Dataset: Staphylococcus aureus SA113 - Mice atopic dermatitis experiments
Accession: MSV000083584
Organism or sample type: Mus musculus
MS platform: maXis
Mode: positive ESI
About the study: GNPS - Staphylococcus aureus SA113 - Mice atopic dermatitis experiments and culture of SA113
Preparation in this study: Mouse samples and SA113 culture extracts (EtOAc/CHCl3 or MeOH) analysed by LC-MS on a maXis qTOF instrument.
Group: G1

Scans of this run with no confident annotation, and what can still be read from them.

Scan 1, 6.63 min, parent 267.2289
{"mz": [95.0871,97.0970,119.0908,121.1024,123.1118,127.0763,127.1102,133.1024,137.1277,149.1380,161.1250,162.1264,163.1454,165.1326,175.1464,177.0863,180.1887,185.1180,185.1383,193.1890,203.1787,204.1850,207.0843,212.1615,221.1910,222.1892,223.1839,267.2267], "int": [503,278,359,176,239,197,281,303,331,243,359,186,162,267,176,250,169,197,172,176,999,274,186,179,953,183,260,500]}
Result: A weak lead: FA 15:2 ethyl ester, C17H30O2, [M+H]+.

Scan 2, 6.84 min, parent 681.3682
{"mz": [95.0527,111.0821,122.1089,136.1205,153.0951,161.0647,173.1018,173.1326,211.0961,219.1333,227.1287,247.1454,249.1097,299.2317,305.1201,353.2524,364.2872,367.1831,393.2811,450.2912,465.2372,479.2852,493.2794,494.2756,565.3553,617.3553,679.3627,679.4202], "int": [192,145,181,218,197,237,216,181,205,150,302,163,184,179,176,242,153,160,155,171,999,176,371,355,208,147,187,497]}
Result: Precursor loses CH2O2 + H2O to 617.3553. Small ions: 111.0821 C7H11O+.

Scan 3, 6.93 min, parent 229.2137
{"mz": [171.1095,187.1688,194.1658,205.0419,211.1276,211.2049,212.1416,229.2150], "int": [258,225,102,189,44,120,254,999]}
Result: Precursor loses H2O to 211.2049, C3H6 to 187.1688.

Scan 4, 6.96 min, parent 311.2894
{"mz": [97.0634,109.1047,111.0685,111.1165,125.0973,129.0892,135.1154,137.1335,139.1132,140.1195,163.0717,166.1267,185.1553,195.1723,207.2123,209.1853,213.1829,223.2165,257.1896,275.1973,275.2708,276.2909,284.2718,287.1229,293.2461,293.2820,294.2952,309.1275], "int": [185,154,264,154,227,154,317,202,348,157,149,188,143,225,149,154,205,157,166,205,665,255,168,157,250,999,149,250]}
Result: Precursor loses H2O to 293.2820, 2 H2O to 275.2708. Small ions: 111.1165 C8H15+.

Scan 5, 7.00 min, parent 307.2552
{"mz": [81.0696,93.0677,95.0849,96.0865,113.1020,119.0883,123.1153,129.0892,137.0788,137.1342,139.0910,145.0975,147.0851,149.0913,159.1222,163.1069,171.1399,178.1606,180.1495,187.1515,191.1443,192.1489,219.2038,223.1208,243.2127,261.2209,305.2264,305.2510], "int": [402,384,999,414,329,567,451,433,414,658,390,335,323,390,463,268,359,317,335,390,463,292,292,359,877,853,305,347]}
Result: Small ions: 163.1069 C6H15N2O3+.

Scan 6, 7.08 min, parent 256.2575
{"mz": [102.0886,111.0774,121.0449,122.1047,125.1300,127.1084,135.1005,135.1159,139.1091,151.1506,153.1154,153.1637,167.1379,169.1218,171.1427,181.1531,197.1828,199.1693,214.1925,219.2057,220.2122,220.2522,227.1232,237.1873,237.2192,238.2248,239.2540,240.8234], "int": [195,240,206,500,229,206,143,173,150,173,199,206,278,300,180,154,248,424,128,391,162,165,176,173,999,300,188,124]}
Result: Unassigned.

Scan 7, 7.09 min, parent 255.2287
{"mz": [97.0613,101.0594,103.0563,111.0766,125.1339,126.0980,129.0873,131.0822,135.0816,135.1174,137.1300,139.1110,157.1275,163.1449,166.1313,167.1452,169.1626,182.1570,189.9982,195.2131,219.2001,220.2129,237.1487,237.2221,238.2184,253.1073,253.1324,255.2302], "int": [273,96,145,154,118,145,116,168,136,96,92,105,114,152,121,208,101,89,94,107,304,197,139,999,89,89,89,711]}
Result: A weak lead: FA 16:1, C16H30O2, [M+H]+.

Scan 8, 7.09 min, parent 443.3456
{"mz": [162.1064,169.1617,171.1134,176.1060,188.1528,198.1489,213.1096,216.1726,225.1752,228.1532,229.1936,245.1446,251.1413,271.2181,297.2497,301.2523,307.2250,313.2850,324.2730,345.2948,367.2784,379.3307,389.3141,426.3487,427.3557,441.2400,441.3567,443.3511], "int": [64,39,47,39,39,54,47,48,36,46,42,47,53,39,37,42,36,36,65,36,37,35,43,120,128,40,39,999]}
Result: Best ion formula, uncertain: C29H47O3+. This ion alone may not settle the call.

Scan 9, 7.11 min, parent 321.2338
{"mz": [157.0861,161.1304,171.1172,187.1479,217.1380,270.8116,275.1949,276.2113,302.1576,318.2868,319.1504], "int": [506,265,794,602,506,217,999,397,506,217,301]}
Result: Precursor loses C2H6O to 275.1949. Tentative formulas, best first: C15H33N2O5+, score 0.09.

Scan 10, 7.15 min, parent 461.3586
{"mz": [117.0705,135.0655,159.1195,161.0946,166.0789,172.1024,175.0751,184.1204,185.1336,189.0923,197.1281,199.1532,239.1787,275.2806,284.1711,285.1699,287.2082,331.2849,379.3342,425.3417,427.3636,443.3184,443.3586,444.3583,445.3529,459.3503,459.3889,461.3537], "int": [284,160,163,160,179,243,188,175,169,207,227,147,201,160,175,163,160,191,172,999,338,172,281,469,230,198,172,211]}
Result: Best ion formula, uncertain: C29H49O4+.

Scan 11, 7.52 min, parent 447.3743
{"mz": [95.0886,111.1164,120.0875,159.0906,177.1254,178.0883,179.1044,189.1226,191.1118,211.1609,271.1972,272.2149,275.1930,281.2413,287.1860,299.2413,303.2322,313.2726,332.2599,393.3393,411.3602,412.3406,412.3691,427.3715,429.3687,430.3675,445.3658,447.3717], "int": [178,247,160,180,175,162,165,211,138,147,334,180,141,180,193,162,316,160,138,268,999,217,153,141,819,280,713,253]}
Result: Precursor loses H2O to 429.3687, HF to 427.3715, H2O + NH3 to 412.3406, 2 H2O to 411.3602. Small ions: 111.1164 C8H15+.

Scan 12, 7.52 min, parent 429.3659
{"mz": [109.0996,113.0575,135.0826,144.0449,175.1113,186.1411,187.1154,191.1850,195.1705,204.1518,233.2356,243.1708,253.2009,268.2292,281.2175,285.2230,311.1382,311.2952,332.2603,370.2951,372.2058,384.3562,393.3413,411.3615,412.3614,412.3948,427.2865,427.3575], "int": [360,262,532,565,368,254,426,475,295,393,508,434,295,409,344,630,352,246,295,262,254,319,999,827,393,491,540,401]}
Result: Precursor loses H2O to 411.3615, C3H9N to 370.2951.

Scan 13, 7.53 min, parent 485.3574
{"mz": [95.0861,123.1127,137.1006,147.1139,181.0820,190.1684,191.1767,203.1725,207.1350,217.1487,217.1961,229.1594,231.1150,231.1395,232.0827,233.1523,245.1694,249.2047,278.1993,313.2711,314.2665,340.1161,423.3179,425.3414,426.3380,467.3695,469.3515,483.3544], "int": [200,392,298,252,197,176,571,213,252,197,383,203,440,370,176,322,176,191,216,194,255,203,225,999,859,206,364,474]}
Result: Best ion formula, uncertain: C31H49O4+. Some main peaks are unassigned, so the spectrum may be mixed.

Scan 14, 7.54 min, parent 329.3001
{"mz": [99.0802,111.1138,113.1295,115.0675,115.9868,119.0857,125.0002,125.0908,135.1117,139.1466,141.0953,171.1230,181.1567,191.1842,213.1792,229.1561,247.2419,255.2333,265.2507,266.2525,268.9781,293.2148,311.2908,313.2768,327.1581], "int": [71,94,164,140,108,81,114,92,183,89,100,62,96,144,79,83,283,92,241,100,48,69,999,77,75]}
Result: Precursor loses H2O to 311.2908.

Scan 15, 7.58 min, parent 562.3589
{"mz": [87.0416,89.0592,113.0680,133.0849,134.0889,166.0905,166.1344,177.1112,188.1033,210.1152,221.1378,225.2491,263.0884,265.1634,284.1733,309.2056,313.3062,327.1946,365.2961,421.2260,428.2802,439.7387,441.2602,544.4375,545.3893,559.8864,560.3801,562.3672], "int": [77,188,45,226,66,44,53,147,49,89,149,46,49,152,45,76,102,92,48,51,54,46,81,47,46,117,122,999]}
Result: Small ions: 89.0592 C4H9O2+. Often a marker: 89.0592 (polyethylene glycol unit); isomers are possible.

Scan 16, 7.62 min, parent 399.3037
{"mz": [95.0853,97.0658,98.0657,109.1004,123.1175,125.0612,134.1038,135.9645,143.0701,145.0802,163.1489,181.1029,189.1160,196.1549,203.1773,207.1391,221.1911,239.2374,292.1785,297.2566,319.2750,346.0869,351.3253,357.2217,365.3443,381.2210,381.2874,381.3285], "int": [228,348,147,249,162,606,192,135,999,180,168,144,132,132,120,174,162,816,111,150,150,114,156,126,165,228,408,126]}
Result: Small ions: 163.1489 C12H19+, 125.0612 C7H9O2+, 123.1175 C9H15+. Tentative formulas, best first: C23H43O5+, score 0.14.

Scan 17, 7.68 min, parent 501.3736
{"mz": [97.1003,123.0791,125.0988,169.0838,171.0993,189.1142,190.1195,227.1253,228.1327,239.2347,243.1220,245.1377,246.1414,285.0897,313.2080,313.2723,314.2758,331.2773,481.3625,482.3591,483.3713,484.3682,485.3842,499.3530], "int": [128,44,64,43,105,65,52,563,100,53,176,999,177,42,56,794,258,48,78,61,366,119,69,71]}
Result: Best ion formula, uncertain: C28H53O7+.
Peak assignments: 483.3713 = C28H51O6+ loss of H2O; 313.2723 = C19H37O3+; 245.1377 = C12H21O5+; 243.1220 = C12H19O5+; 189.1142 = C9H17O4+; 123.0791 = C8H11O+; 97.1003 = C7H13+

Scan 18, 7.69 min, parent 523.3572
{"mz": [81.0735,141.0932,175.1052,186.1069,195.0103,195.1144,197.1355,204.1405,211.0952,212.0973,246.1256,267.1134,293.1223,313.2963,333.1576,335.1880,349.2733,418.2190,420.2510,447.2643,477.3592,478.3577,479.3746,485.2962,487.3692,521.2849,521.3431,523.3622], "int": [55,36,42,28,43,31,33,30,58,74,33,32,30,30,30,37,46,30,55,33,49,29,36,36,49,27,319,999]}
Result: Ion formula C28H52NaO7+; adduct and structure open. This ion alone may not settle the call.

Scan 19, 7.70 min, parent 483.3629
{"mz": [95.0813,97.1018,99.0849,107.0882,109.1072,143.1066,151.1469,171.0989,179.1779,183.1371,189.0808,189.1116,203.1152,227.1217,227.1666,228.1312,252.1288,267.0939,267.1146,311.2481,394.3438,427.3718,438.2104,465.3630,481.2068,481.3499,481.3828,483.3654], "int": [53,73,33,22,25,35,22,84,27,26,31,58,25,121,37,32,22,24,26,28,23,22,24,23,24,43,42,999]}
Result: Ion formula C28H51O6+; adduct and structure open. This ion alone may not settle the call.
